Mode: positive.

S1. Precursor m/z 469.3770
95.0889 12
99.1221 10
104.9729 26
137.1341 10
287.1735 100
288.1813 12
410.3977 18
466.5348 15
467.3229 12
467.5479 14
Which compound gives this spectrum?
Unknown. Retention 567 s.

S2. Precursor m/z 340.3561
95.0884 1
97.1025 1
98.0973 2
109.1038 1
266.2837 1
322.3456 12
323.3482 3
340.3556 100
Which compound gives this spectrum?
Precursor loses H2O to 322.3456. Small ions: 98.0973 C6H12N+, 97.1025 C7H13+. Retention 568 s.

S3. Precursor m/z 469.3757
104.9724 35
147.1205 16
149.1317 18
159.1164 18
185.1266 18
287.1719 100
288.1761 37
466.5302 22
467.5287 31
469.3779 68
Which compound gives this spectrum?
Not annotated. Retention 569 s.

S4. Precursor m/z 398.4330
109.1019 11 C8H13+
175.1494 12
244.2717 10
272.2973 34 C17H38NO+
282.3178 18 C19H40N+
310.3487 100 C21H44N+ (C5H12O lost)
311.3528 24
328.3557 51
329.3547 14
396.4592 31
Best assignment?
The ion is C26H56NO+. This scan alone may not settle the call. Retention 570 s.

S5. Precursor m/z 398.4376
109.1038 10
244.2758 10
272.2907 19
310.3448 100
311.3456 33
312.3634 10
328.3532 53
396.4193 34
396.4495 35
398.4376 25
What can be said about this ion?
The ion is C26H56NO+. This scan alone may not settle the call. Retention 571 s.

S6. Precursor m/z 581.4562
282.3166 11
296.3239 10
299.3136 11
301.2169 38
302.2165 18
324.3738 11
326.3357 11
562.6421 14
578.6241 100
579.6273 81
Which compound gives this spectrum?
Ion formula probably C38H61O4+. Some main peaks are unassigned, so the spectrum may be mixed. Retention 571 s.

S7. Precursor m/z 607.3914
327.0785 8 C18H16O4P+
383.1435 26 C22H24O4P+
384.1429 6
439.2025 67 C26H32O4P+
440.2063 19
495.2668 100 C30H40O4P+
496.2693 32
497.2715 5
551.3277 25 C34H48O4P+ (C4H8 lost)
552.3317 8
Identity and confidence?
C38H56O4P+; most likely C38H55O4P as [M+H]+. No structure assigned. Likely class: Organic phosphoric acids and derivatives. Retention 573 s.
Chance of each structure for C38H55O4P [M+H]+: 0.20 CC(C)(C)c1ccc(OP(=O)(Oc2ccc(C(C)(C)C)cc2C(C)(C)C)Oc2ccc(C(C)(C)C)cc2C(C)(C)C)cc1 (in silico); 0.80 something else

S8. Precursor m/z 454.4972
282.3148 10 C19H40N+
283.3135 3
300.3278 100 C19H42NO+
301.3351 14
452.4361 3
452.5226 21
What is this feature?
Ion formula probably C30H64NO+. Retention 574 s.

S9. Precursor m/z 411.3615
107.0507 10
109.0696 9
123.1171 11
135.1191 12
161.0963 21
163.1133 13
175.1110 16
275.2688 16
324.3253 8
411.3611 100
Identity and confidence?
The ion is C29H47O+. Retention 575 s.

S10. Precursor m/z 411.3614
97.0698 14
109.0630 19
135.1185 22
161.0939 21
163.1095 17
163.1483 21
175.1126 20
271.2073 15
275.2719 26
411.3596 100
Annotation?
Small ions: 163.1483 C12H19+. Retention 576 s.

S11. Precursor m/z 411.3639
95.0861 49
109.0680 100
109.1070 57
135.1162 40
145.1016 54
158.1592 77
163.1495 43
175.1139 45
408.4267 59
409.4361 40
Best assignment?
The ion is C29H47O+. This scan alone may not settle the call. Retention 578 s.

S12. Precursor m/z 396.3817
159.1194 5
282.3167 9 C19H40N+
296.3266 4
310.3476 100 C21H44N+ (C4H6O2 lost)
311.3522 26
312.3567 7
328.3535 16
354.3654 9
355.3768 6
394.3985 13
Annotation?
Ion formula probably C25H50NO2+. This scan alone may not settle the call. Retention 580 s.

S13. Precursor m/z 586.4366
306.1255 4
362.1876 16 C20H29NO3P+
418.2499 46 C24H37NO3P+
419.2530 11
474.3127 100 C28H45NO3P+
475.3167 30
476.3199 5
530.3761 31 C32H53NO3P+ (C4H8 lost)
531.3790 12
586.4402 7 C36H61NO3P+ (precursor)
Which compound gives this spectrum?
C36H61NO3P+; most likely C36H60NO3P as [M+H]+. No structure assigned. Likely class: Benzene and substituted derivatives. Retention 581 s.
Chance of each structure for C36H60NO3P [M+H]+: 0.11 CCCCN(CCCC)P(=O)(Oc1ccc(C(C)(C)C)cc1C(C)(C)C)Oc1ccc(C(C)(C)C)cc1C(C)(C)C (in silico); 0.03 CC(C)(C)c1cc(C(C)(C)C)c(OP(N)(=O)Oc2c(C(C)(C)C)cc(C(C)(C)C)cc2C(C)(C)C)c(C(C)(C)C)c1 (in silico); 0.86 something else

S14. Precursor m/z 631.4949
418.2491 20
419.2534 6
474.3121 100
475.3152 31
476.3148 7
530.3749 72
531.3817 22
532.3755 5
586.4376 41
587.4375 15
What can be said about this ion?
Ion formula probably C37H68NaO6+. This scan alone may not settle the call. Some main peaks are unassigned, so the spectrum may be mixed. Retention 582 s.

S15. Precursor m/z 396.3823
244.2655 6 C15H34NO+
272.2955 3
296.3277 3
310.3459 100 C21H44N+ (C4H6O2 lost)
311.3493 19
312.3618 3
328.3573 7 C21H46NO+ (C4H4O lost)
352.3576 3
354.3719 13 C23H48NO+ (C2H2O lost)
394.4053 8
Identity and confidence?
Ion formula probably C25H50NO2+. Retention 583 s.

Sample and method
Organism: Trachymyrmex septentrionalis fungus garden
Instrument: maXis
Extract: dichloromethane:methanol 2:1
Method: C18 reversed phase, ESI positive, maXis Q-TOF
Material: fungus garden
Study: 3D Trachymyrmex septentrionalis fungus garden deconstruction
